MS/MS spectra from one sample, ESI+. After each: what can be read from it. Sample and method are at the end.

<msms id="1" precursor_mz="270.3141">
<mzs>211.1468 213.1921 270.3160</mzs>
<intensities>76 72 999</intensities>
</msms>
The ion is C18H40N+. A better scan would help confirm this. RT = 409 s

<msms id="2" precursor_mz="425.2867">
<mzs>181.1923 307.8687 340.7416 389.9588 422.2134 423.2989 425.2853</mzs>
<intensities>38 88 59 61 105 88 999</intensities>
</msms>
Ion formula probably C22H42NaO6+. This ion alone may not settle the call. RT = 411 s

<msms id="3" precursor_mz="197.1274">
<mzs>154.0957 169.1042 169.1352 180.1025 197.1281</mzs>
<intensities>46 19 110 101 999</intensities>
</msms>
Ion formula probably C10H17N2O2+. RT = 411 s.
Annotated peaks: 169.1352: C9H17N2O+ (CO lost); 180.1025: C10H14NO2+ (NH3 lost); 197.1281: C10H17N2O2+ precursor

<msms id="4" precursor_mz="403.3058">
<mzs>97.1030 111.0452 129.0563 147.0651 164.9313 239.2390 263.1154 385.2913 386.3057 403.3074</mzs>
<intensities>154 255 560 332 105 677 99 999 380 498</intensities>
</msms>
Likely formula C22H42O6 ([M+H]+, ion C22H43O6+). RT = 411 s.
Annotated peaks: 111.0452: C6H7O2+; 129.0563: C6H9O3+; 147.0651: C6H11O4+; 239.2390: C16H31O+ (C6H12O5 lost); 385.2913: C22H41O5+ (H2O lost); 403.3074: C22H43O6+ precursor
Possible structures for C22H42O6 [M+H]+ (probability): Span 40, CCCCCCCCCCCCCCCC(=O)OCC(O)C1OCC(O)C1O (0.26); none of these (0.74)

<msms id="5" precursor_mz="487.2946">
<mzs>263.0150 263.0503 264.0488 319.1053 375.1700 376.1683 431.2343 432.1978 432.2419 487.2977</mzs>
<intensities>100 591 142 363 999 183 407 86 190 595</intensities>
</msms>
Tentatively CC(C)(C)c1cc2c(c(C(C)(C)C)c1)OP(=O)(O)Oc1c(cc(C(C)(C)C)cc1C(C)(C)C)C2 (C29H43O4P, [M+H]+). Likely class: Organic phosphoric acids and derivatives. RT = 413 s.
Annotated peaks: 319.1053: C17H20O4P+ (C12H24 lost); 375.1700: C21H28O4P+ (C8H16 lost); 431.2343: C25H36O4P+ (C4H8 lost); 487.2977: C29H44O4P+ precursor
Possible structures for C29H43O4P [M+H]+ (probability): CC(C)(C)c1cc2c(c(C(C)(C)C)c1)OP(=O)(O)Oc1c(cc(C(C)(C)C)cc1C(C)(C)C)C2 (0.54); COP1(=O)Oc2c(cc(C(C)(C)C)cc2C(C)(C)C)-c2cc(C(C)(C)C)cc(C(C)(C)C)c2O1 (0.03); CC(C)(C)c1cc(C(C)(C)C)c2cc1Cc1cc(c(C(C)(C)C)cc1C(C)(C)C)OP(=O)(O)O2 (0.03); none of these (0.40)

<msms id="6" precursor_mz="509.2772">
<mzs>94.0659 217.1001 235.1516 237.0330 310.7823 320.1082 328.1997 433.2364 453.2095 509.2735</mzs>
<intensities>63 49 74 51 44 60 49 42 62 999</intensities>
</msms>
Ion formula probably C29H43NaO4P+. This ion alone may not settle the call. RT = 413 s

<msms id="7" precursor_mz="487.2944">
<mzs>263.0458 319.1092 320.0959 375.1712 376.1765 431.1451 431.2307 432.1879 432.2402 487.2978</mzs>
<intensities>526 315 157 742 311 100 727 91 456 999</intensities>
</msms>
Tentatively CC(C)(C)c1cc2c(c(C(C)(C)C)c1)OP(=O)(O)Oc1c(cc(C(C)(C)C)cc1C(C)(C)C)C2 (C29H43O4P, [M+H]+). Likely class: Organic phosphoric acids and derivatives. RT = 416 s.
Annotated peaks: 319.1092: C17H20O4P+ (C12H24 lost); 375.1712: C21H28O4P+ (C8H16 lost); 431.2307: C25H36O4P+ (C4H8 lost); 487.2978: C29H44O4P+ precursor
Possible structures for C29H43O4P [M+H]+ (probability): CC(C)(C)c1cc2c(c(C(C)(C)C)c1)OP(=O)(O)Oc1c(cc(C(C)(C)C)cc1C(C)(C)C)C2 (0.53); COP1(=O)Oc2c(cc(C(C)(C)C)cc2C(C)(C)C)-c2cc(C(C)(C)C)cc(C(C)(C)C)c2O1 (0.03); CC(C)(C)c1cc(C(C)(C)C)c2cc1Cc1cc(c(C(C)(C)C)cc1C(C)(C)C)OP(=O)(O)O2 (0.03); none of these (0.41)

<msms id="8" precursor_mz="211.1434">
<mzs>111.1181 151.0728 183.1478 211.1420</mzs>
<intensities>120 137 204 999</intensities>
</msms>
Ion formula probably C11H19N2O2+. RT = 416 s.
Annotated peaks: 111.1181: C8H15+ (C3H4N2O2 lost); 183.1478: C10H19N2O+ (CO lost); 211.1420: C11H19N2O2+ precursor
Possible structures for C11H18N2O2 [M+H]+ (probability): Cyclo(proline-leucine), CC(C)CC1NC(=O)C2CCCN2C1=O (0.30); none of these (0.70)

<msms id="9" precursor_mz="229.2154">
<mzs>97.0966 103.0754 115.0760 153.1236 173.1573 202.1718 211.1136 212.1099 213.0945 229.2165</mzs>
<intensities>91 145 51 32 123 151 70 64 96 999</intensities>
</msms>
Ion formula probably C14H29O2+. RT = 419 s

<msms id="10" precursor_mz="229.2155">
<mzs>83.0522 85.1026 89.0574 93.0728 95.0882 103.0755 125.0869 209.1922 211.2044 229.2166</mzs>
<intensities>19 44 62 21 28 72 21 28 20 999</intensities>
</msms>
Likely formula C14H28O2 ([M+H]+, ion C14H29O2+). RT = 421 s

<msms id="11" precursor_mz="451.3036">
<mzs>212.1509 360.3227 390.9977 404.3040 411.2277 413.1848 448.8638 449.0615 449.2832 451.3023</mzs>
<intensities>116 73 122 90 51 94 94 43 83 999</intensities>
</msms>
Ion formula probably C24H44NaO6+. This ion alone may not settle the call. RT = 421 s

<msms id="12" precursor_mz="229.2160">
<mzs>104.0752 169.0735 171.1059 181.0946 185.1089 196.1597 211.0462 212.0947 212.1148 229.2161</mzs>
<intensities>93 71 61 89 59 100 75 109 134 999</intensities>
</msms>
The ion is C14H29O2+. A better scan would help confirm this. RT = 422 s

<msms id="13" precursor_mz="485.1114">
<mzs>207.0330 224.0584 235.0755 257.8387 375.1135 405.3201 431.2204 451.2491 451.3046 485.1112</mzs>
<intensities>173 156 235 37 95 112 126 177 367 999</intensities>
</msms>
Ion formula probably C23H21F3N2NaO3S+. This ion alone may not settle the call. RT = 425 s

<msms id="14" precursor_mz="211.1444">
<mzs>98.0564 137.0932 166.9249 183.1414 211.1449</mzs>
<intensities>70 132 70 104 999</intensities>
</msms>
Ion formula probably C11H19N2O2+. RT = 426 s

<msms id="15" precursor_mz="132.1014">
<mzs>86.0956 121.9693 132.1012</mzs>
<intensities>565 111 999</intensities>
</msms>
Likely formula C6H13NO2 ([M+H]+, ion C6H14NO2+). Likely class: Carboxylic acids and derivatives. A better scan would help confirm this. RT = 430 s.
Annotated peaks: 86.0956: C5H12N+ (CH2O2 lost); 132.1012: C6H14NO2+ precursor
Possible structures for C6H13NO2 [M+H]+ (probability): Leucine, CC(C)CC(N)C(=O)O (0.36); Isoleucine, CCC(C)C(N)C(=O)O (0.12); none of these (0.52)

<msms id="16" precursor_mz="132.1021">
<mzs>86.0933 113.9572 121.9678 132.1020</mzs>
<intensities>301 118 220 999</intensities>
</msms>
The ion is C6H14NO2+. RT = 430 s

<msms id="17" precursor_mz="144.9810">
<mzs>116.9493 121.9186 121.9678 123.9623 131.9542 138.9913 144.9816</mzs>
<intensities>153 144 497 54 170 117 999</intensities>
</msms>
Ion formula probably C5H2N2NaS+. A better scan would help confirm this. Much of the strong signal is not assigned to this ion. RT = 435 s

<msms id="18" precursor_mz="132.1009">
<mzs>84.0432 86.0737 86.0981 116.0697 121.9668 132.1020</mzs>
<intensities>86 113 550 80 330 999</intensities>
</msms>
Likely formula C6H13NO2 ([M+H]+, ion C6H14NO2+). Likely class: Carboxylic acids and derivatives. RT = 446 s.
Annotated peaks: 84.0432: C4H6NO+ (C2H8O lost); 86.0981: C5H12N+ (CH2O2 lost); 116.0697: C5H10NO2+ (CH4 lost); 132.1020: C6H14NO2+ precursor
Possible structures for C6H13NO2 [M+H]+ (probability): Leucine, CC(C)CC(N)C(=O)O (0.27); Isoleucine, CCC(C)C(N)C(=O)O (0.04); 1-(dimethylamino)propyl formate, CCC(OC=O)N(C)C (0.04); none of these (0.65)

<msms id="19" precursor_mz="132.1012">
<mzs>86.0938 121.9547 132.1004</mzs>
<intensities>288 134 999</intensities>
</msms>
The ion is C6H14NO2+. A better scan would help confirm this. RT = 447 s

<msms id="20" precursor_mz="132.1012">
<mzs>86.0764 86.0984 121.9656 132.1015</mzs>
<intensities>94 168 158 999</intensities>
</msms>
The ion is C6H14NO2+. RT = 448 s

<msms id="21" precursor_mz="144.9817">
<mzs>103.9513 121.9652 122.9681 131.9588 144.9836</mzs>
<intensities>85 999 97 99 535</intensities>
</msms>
Likely inorganic or metal-containing ion. RT = 448 s

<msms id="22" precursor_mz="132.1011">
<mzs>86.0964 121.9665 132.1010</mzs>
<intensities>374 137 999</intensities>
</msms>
Likely formula C6H13NO2 ([M+H]+, ion C6H14NO2+). Likely class: Carboxylic acids and derivatives. A better scan would help confirm this. RT = 449 s.
Annotated peaks: 86.0964: C5H12N+ (CH2O2 lost); 132.1010: C6H14NO2+ precursor
Possible structures for C6H13NO2 [M+H]+ (probability): Isoleucine, CCC(C)C(N)C(=O)O (0.27); Leucine, CC(C)CC(N)C(=O)O (0.04); none of these (0.69)

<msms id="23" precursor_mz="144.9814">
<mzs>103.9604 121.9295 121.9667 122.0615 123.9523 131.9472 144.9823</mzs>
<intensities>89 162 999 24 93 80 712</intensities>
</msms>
Ion formula probably C5H2N2NaS+. A better scan would help confirm this. Much of the strong signal is not assigned to this ion. RT = 449 s

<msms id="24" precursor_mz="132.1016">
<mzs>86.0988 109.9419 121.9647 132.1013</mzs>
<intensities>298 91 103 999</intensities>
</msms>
The ion is C6H14NO2+. RT = 450 s

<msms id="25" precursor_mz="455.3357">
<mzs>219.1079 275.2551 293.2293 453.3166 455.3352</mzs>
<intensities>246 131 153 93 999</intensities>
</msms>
Ion formula probably C24H48NaO6+. This ion alone may not settle the call. RT = 450 s

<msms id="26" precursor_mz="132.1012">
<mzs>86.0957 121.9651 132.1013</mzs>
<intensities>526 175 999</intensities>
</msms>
Likely formula C6H13NO2 ([M+H]+, ion C6H14NO2+). Likely class: Carboxylic acids and derivatives. A better scan would help confirm this. RT = 451 s.
Annotated peaks: 86.0957: C5H12N+ (CH2O2 lost); 132.1013: C6H14NO2+ precursor
Possible structures for C6H13NO2 [M+H]+ (probability): Isoleucine, CCC(C)C(N)C(=O)O (0.27); Leucine, CC(C)CC(N)C(=O)O (0.04); none of these (0.69)

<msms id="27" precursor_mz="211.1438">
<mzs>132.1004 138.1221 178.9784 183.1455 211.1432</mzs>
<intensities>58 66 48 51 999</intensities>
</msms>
Ion formula probably C11H19N2O2+. RT = 451 s

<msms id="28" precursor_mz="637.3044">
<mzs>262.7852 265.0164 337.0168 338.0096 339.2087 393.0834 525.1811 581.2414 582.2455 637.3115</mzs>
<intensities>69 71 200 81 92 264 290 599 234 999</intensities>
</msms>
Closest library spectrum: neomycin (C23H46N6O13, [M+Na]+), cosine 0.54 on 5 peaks; too weak to name it. No formula scored well. Mass differences fit C4H8 to 581.2414. RT = 452 s

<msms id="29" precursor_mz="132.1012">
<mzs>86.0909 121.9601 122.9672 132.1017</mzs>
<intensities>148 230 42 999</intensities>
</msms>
The ion is C6H14NO2+. A better scan would help confirm this. RT = 455 s

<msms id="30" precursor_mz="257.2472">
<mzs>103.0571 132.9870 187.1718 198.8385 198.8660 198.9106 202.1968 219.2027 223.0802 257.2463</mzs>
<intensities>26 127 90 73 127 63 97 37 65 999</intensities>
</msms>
Ion formula probably C16H33O2+. A better scan would help confirm this. RT = 456 s

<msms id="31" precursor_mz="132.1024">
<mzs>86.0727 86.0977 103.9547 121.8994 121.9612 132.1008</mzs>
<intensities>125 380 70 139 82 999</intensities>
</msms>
Likely formula C6H13NO2 ([M+H]+, ion C6H14NO2+). Likely class: Carboxylic acids and derivatives. RT = 457 s.
Annotated peaks: 86.0977: C5H12N+ (CH2O2 lost); 132.1008: C6H14NO2+ precursor
Possible structures for C6H13NO2 [M+H]+ (probability): Isoleucine, CCC(C)C(N)C(=O)O (0.30); Leucine, CC(C)CC(N)C(=O)O (0.05); none of these (0.65)

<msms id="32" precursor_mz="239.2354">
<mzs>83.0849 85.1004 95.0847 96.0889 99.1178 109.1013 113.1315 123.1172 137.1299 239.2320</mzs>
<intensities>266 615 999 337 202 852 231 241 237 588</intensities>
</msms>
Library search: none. Formula candidates: C16H31O+ 0.74. Assuming C16H31O+: peaks explained: 123.1172 C9H15+, 113.1315 C8H17+, 109.1013 C8H13+, 99.1178 C7H15+, 95.0847 C7H11+, 85.1004 C6H13+, 83.0849 C6H11+. RT = 460 s

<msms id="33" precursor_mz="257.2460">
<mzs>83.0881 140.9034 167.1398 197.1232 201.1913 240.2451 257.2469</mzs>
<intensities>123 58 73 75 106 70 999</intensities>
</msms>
The ion is C16H33O2+. A better scan would help confirm this. RT = 463 s

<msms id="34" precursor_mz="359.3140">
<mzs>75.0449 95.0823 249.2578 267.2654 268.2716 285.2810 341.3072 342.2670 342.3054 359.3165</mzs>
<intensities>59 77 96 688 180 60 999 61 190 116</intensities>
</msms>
Tentatively the lipid MG 18:0 (C21H42O4, [M+H]+). A better scan would help confirm this. RT = 464 s.
Annotated peaks: 75.0449: C3H7O2+; 249.2578: C18H33+ (C3H10O4 lost); 267.2654: C18H35O+ (C3H8O3 lost); 285.2810: C18H37O2+ (C3H6O2 lost); 341.3072: C21H41O3+ (H2O lost); 359.3165: C21H43O4+ precursor

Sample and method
Sample origin: Staphylococcus epidermidis
Instrument: maXis
Study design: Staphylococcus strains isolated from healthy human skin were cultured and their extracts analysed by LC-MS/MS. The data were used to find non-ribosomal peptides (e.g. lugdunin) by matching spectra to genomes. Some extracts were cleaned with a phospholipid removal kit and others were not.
This injection: setting: healthy human skin isolate; medium: Tryptic Soy Broth; material: bacterial culture supernatant extract; extract: methanol
Title: Staphylococcus healthy skin isolates
Accession: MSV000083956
